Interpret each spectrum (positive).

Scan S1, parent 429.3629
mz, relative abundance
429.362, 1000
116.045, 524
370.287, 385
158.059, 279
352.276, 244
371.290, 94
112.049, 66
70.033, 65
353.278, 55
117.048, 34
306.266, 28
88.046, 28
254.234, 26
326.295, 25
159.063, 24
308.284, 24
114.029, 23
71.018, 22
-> Losses from the precursor: C3H9N to 370.287. It comes off at 4.4 min.

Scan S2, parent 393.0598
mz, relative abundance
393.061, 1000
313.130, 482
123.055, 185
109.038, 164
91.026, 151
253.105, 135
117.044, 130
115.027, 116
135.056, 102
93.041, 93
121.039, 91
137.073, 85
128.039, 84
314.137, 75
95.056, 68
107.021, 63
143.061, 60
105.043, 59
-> Unassigned. It comes off at 4.4 min.

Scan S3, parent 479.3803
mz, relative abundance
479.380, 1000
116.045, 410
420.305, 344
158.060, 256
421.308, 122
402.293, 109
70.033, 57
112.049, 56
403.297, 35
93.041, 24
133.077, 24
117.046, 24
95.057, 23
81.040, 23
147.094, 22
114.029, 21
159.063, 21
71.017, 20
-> Losses from the precursor: C3H9N to 420.305. It comes off at 4.6 min.

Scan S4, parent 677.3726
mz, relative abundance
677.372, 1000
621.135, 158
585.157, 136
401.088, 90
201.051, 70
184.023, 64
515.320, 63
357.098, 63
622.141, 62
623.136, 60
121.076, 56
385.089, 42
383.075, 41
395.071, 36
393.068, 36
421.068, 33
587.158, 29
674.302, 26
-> Unassigned. It comes off at 4.8 min.

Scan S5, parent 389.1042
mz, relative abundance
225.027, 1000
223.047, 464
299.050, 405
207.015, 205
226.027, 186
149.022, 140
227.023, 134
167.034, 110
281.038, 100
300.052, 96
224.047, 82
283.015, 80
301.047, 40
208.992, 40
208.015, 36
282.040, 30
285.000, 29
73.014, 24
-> Tentative formulas, best first: C15H21N2O8S+ (score 0.22, explains 93%). It comes off at 5.6 min.

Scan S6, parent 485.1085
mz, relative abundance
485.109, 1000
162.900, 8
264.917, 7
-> Tentative composition C22H22NaO11+. A better scan would help confirm this. It comes off at 6.4 min.

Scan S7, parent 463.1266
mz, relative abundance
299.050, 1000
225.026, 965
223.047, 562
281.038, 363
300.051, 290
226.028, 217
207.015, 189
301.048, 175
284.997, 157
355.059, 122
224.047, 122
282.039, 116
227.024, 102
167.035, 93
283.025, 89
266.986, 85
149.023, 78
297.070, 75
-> Tentative composition C22H23O11+. This ion alone may not settle the call. Some main peaks are unassigned, so the spectrum may be mixed. It comes off at 6.4 min.

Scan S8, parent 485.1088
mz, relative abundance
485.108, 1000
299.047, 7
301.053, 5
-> Tentative composition C22H22NaO11+. A better scan would help confirm this. It comes off at 6.4 min.

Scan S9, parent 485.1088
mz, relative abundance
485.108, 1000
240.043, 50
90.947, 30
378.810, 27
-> Tentative composition C22H22NaO11+. A better scan would help confirm this. It comes off at 6.5 min.

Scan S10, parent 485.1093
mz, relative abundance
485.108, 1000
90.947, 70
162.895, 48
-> Tentative composition C22H22NaO11+. A better scan would help confirm this. It comes off at 6.5 min.

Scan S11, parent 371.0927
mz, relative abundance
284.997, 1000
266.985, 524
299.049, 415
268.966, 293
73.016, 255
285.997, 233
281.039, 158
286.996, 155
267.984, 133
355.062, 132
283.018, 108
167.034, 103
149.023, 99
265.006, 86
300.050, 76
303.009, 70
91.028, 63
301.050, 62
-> Reads as iron adduct ion (FeC14H23N2O6+). A better scan would help confirm this. Confidence 0.71. It comes off at 7.2 min.

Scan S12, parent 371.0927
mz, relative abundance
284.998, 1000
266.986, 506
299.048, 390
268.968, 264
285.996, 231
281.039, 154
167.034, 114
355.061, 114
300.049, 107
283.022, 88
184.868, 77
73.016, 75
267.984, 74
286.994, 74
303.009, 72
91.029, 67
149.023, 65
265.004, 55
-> Reads as iron adduct ion (FeC14H23N2O6+). A better scan would help confirm this. Confidence 0.73. It comes off at 7.8 min.

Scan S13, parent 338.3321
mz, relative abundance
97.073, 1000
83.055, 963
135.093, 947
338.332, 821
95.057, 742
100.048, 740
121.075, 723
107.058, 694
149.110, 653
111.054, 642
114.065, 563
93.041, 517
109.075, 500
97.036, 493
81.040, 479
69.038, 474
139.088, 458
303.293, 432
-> Losses from the precursor: H2O + NH3 to 303.293. It comes off at 8.0 min.

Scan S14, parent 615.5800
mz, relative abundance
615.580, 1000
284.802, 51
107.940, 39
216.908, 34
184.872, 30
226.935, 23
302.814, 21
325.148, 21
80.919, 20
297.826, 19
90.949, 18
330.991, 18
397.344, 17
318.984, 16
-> Reads as inorganic or metal-containing ion. A better scan would help confirm this. Confidence 0.78. It comes off at 9.2 min.

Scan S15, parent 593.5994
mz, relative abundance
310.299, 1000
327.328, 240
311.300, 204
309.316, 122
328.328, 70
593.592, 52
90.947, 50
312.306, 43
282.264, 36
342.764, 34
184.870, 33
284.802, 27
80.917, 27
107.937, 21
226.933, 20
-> Tentative formulas, best first: C38H77N2O2+ (score 0.09, explains 38%). It comes off at 9.2 min.

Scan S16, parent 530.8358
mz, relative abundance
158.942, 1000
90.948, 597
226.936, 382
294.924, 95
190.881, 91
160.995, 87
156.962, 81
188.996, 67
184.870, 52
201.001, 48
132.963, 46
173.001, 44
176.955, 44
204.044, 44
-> Reads as inorganic or metal-containing ion. Confidence 0.80. It comes off at 9.7 min.

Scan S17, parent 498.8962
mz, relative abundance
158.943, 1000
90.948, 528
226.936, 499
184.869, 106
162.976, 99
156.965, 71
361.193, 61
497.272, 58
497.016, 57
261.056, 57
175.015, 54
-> Reads as inorganic or metal-containing ion. Confidence 0.80. It comes off at 9.8 min.

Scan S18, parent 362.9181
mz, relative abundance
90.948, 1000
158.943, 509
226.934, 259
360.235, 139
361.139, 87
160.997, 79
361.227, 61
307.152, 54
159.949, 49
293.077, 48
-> Reads as inorganic or metal-containing ion. Confidence 0.80. It comes off at 9.9 min.

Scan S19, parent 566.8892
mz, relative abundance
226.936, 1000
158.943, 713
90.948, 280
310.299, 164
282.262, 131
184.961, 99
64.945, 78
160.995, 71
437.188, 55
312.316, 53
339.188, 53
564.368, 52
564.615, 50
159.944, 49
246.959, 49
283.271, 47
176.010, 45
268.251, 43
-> Reads as inorganic or metal-containing ion. Confidence 0.80. It comes off at 9.9 min.

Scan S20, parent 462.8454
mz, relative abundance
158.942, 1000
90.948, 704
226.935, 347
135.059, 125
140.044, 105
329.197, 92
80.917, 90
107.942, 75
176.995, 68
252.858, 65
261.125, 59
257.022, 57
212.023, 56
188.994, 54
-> Reads as inorganic or metal-containing ion. Confidence 0.80. It comes off at 9.9 min.

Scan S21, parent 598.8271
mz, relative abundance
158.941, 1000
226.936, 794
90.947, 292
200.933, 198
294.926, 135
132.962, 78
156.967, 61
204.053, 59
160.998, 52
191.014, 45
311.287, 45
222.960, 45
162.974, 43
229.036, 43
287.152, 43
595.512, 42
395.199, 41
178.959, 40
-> Reads as inorganic or metal-containing ion. Confidence 0.80. It comes off at 9.9 min.

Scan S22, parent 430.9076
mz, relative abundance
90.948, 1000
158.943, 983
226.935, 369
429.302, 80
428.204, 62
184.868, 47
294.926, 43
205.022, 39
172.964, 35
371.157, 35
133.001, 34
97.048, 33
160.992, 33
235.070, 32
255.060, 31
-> Reads as inorganic or metal-containing ion. Confidence 0.80. It comes off at 10.0 min.

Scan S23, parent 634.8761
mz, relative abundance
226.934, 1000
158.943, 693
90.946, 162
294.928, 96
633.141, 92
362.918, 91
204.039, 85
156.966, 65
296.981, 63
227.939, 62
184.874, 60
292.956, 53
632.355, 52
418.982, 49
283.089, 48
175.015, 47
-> Reads as inorganic or metal-containing ion. Confidence 0.80. It comes off at 10.0 min.

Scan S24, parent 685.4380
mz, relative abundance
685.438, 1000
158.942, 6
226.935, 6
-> Composition C42H63NaO4P+; not identified further. This ion alone may not settle the call. It comes off at 10.1 min.

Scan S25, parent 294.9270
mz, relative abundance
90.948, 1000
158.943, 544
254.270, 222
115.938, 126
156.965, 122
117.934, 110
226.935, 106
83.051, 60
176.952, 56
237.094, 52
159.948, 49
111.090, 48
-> Reads as inorganic or metal-containing ion. Confidence 0.80. It comes off at 10.1 min.

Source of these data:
Study organism: Rivulariaceae
Instrument: maXis
Run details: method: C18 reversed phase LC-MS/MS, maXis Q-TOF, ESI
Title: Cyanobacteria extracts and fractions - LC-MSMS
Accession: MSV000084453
